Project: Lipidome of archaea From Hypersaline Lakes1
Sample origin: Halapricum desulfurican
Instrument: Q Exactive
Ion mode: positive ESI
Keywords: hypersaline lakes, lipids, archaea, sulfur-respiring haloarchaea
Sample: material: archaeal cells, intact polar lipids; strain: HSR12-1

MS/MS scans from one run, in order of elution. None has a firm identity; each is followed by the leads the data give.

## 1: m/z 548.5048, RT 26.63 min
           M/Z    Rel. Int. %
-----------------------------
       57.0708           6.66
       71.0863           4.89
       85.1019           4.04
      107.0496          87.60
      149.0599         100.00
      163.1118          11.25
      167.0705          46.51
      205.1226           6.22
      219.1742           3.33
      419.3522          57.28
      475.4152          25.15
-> [M+NH4]+ of C35H62O3; probably Irganox 1076, CCCCCCCCCCCCCCCCCCOC(=O)CCc1cc(C(C)(C)C)c(O)c(C(C)(C)C)c1 or a near isomer. Confidence 0.73.
Chance of each structure for C35H62O3 [M+NH4]+: Irganox 1076, CCCCCCCCCCCCCCCCCCOC(=O)CCc1cc(C(C)(C)C)c(O)c(C(C)(C)C)c1, p=0.73; octadecyl 3-(2,3-ditert-butyl-4-hydroxyphenyl)propanoate, CCCCCCCCCCCCCCCCCCOC(=O)CCc1ccc(O)c(C(C)(C)C)c1C(C)(C)C, p=0.05; none of these, p=0.22
Peaks: m/z 205.1226 C13H17O2+; m/z 167.0705 C9H11O3+; m/z 163.1118 C11H15O+; m/z 149.0599 C9H9O2+; m/z 107.0496 C7H7O+; m/z 85.1019 C6H13+; m/z 71.0863 C5H11+; m/z 57.0708 C4H9+

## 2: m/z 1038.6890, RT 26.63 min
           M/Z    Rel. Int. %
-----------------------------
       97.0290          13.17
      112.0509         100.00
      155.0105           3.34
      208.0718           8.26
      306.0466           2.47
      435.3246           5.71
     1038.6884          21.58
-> Tentatively CDP-2,3-bis-O-(phytanyl)-glycerol, CC(C)CCCC(C)CCCC(C)CCCC(C)CCOCC(COP(=O)(O)OP(=O)(O)OCC1OC(n2ccc(N)nc2=O)C(O)C1O)OCCC(C)CCCC(C)CCCC(C)CCCC(C)C or a related isomer (C52H101N3O13P2, [M+H]+). Confidence 0.51.
Chance of each structure for C52H101N3O13P2 [M+H]+: CDP-2,3-bis-O-(phytanyl)-glycerol, CC(C)CCCC(C)CCCC(C)CCCC(C)CCOCC(COP(=O)(O)OP(=O)(O)OCC1OC(n2ccc(N)nc2=O)C(O)C1O)OCCC(C)CCCC(C)CCCC(C)CCCC(C)C, p=0.30; none of these, p=0.70
Peaks: m/z 1038.6884 C52H102N3O13P2+ (precursor); m/z 208.0718 C9H10N3O3+; m/z 112.0509 C4H6N3O+; m/z 97.0290 C5H5O2+

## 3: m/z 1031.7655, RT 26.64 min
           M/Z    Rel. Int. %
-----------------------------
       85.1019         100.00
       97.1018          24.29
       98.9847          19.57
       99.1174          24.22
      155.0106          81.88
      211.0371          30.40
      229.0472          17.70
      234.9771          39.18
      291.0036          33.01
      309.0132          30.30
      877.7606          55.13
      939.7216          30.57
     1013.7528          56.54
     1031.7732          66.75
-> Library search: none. No confident formula. Small ions: 99.1174 C7H15+, 97.1018 C7H13+, 85.1019 C6H13+.

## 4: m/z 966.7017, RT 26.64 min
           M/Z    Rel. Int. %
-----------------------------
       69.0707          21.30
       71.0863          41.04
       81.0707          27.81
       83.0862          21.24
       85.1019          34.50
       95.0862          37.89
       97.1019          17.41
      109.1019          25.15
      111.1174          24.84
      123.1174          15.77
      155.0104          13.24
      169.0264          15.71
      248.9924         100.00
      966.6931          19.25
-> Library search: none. No confident formula. Small ions: 123.1174 C9H15+, 111.1174 C8H15+, 109.1019 C8H13+, 97.1019 C7H13+, 95.0862 C7H11+, 85.1019 C6H13+, 83.0862 C6H11+, 81.0707 C6H9+, 71.0863 C5H11+.

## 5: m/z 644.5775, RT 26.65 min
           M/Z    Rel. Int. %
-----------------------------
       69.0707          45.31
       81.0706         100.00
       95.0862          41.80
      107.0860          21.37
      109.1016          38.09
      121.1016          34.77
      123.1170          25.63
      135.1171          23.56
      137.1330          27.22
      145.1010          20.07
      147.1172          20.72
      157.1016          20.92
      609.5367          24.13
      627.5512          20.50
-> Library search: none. No confident formula. Small ions: 157.1016 C12H13+, 147.1172 C11H15+, 137.1330 C10H17+, 135.1171 C10H15+, 123.1170 C9H15+, 121.1016 C9H13+, 109.1016 C8H13+, 107.0860 C8H11+, 95.0862 C7H11+, 81.0706 C6H9+.

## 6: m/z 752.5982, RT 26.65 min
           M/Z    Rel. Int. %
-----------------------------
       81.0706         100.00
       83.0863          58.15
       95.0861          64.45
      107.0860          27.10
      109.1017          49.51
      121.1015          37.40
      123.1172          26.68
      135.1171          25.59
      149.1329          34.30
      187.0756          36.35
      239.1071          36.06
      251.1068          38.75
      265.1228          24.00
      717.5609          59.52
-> C51H78NO3+; most likely C51H74O3 as [M+NH4]+. No structure assigned. Confidence 0.79.
Peaks: m/z 265.1228 C18H17O2+; m/z 239.1071 C16H15O2+; m/z 187.0756 C12H11O2+; m/z 149.1329 C11H17+; m/z 135.1171 C10H15+; m/z 123.1172 C9H15+; m/z 121.1015 C9H13+; m/z 109.1017 C8H13+; m/z 107.0860 C8H11+; m/z 95.0861 C7H11+; m/z 83.0863 C6H11+; m/z 81.0706 C6H9+

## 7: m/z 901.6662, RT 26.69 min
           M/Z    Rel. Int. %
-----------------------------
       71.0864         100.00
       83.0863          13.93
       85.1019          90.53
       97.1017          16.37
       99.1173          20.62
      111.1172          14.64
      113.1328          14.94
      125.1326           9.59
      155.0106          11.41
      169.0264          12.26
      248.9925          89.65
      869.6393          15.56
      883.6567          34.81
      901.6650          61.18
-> Tentatively PGP-Me, COP(=O)(O)OCC(O)COP(=O)(O)OCC(COCCC(C)CCCC(C)CCCC(C)CCCC(C)C)OCCC(C)CCCC(C)CCCC(C)CCCC(C)C or a related isomer (C47H98O11P2, [M+H]+). Confidence 0.54.
Chance of each structure for C47H98O11P2 [M+H]+: PGP-Me, COP(=O)(O)OCC(O)COP(=O)(O)OCC(COCCC(C)CCCC(C)CCCC(C)CCCC(C)C)OCCC(C)CCCC(C)CCCC(C)CCCC(C)C, p=0.54; none of these, p=0.46
Peaks: m/z 901.6650 C47H99O11P2+ (precursor); m/z 883.6567 C47H97O10P2+ (H2O lost); m/z 169.0264 C4H10O5P+; m/z 155.0106 C3H8O5P+; m/z 125.1326 C9H17+; m/z 113.1328 C8H17+; m/z 111.1172 C8H15+; m/z 99.1173 C7H15+; m/z 97.1017 C7H13+; m/z 85.1019 C6H13+; m/z 83.0863 C6H11+; m/z 71.0864 C5H11+

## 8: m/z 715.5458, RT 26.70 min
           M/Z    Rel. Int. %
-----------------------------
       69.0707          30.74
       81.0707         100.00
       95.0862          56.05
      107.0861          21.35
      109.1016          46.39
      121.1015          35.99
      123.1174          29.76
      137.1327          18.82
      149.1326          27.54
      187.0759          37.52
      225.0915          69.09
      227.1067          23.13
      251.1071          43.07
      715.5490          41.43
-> Ion formula probably C51H71O2+. Confidence 0.63.
Peaks: m/z 715.5490 C51H71O2+ (precursor); m/z 251.1071 C17H15O2+; m/z 225.0915 C15H13O2+; m/z 187.0759 C12H11O2+; m/z 149.1326 C11H17+; m/z 137.1327 C10H17+; m/z 123.1174 C9H15+; m/z 121.1015 C9H13+; m/z 109.1016 C8H13+; m/z 107.0861 C8H11+; m/z 95.0862 C7H11+; m/z 81.0707 C6H9+; m/z 69.0707 C5H9+

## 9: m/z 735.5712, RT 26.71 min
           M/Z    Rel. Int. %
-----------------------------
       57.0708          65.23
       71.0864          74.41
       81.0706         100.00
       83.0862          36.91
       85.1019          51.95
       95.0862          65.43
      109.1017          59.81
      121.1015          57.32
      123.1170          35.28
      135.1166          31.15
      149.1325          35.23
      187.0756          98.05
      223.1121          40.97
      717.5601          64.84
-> Ion formula probably C51H75O3+. This ion alone may not settle the call. Confidence 0.78.
Peaks: m/z 223.1121 C16H15O+; m/z 187.0756 C12H11O2+; m/z 149.1325 C11H17+; m/z 135.1166 C10H15+; m/z 123.1170 C9H15+; m/z 121.1015 C9H13+; m/z 109.1017 C8H13+; m/z 95.0862 C7H11+; m/z 85.1019 C6H13+; m/z 83.0862 C6H11+; m/z 81.0706 C6H9+; m/z 71.0864 C5H11+; m/z 57.0708 C4H9+

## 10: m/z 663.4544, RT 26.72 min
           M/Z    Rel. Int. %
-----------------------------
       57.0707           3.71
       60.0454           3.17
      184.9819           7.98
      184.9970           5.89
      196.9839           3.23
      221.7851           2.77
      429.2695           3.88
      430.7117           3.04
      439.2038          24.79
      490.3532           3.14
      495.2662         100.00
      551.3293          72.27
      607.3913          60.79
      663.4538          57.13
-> Likely Tris(2,4-di-tert-butylphenyl)phosphate, CC(C)(C)c1ccc(OP(=O)(Oc2ccc(C(C)(C)C)cc2C(C)(C)C)Oc2ccc(C(C)(C)C)cc2C(C)(C)C)c(C(C)(C)C)c1 (C42H63O4P, [M+H]+).

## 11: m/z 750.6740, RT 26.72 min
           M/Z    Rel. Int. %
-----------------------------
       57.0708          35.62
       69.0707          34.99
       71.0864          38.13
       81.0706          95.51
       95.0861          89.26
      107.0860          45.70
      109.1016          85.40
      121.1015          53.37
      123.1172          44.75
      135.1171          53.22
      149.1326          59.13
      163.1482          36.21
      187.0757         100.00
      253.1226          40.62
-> Ion formula probably C43H93NO6P+. This ion alone may not settle the call. Confidence 0.87.
Peaks: m/z 163.1482 C12H19+; m/z 149.1326 C11H17+; m/z 135.1171 C10H15+; m/z 123.1172 C9H15+; m/z 121.1015 C9H13+; m/z 109.1016 C8H13+; m/z 107.0860 C8H11+; m/z 95.0861 C7H11+; m/z 81.0706 C6H9+; m/z 71.0864 C5H11+; m/z 69.0707 C5H9+; m/z 57.0708 C4H9+

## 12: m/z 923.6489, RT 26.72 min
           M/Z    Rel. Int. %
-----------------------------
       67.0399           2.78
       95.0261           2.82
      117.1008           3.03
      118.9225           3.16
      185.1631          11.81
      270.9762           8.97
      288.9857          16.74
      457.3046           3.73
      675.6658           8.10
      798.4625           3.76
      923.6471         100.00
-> C47H98NaO11P2+; most likely C47H98O11P2 as [M+Na]+. No structure assigned. This ion alone may not settle the call. Confidence 0.73.
Peaks: m/z 923.6471 C47H98NaO11P2+ (precursor); m/z 675.6658 C43H88NaO3+; m/z 288.9857 C4H12NaO9P2+; m/z 270.9762 C4H10NaO8P2+

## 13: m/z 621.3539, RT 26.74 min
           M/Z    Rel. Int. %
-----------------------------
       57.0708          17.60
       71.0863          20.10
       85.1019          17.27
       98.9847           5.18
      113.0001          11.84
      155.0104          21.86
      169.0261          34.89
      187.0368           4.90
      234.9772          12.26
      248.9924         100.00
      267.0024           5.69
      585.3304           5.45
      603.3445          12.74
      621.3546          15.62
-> C27H59O11P2+; most likely C27H58O11P2 as [M+H]+. No structure assigned. Confidence 0.95.
Peaks: m/z 621.3546 C27H59O11P2+ (precursor); m/z 603.3445 C27H57O10P2+ (H2O lost); m/z 234.9772 C3H9O8P2+; m/z 187.0368 C4H12O6P+; m/z 169.0261 C4H10O5P+; m/z 155.0104 C3H8O5P+; m/z 113.0001 CH6O4P+; m/z 98.9847 H4O4P+; m/z 85.1019 C6H13+; m/z 71.0863 C5H11+; m/z 57.0708 C4H9+

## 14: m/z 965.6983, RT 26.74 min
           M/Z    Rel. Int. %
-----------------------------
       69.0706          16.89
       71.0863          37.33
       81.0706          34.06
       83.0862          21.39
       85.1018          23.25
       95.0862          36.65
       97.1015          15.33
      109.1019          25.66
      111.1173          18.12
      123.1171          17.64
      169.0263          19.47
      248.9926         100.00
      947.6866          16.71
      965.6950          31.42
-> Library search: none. No confident formula. Small ions: 123.1171 C9H15+, 111.1173 C8H15+, 109.1019 C8H13+, 97.1015 C7H13+, 95.0862 C7H11+, 85.1018 C6H13+, 83.0862 C6H11+, 81.0706 C6H9+, 71.0863 C5H11+, 69.0706 C5H9+.

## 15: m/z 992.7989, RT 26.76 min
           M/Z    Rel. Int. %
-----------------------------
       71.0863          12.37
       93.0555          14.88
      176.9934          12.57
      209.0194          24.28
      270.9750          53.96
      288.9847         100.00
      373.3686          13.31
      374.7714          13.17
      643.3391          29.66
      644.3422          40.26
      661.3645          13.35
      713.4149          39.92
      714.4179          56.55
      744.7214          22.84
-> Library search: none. No confident formula. Small ions: 93.0555 C3H9O3+, 71.0863 C5H11+.
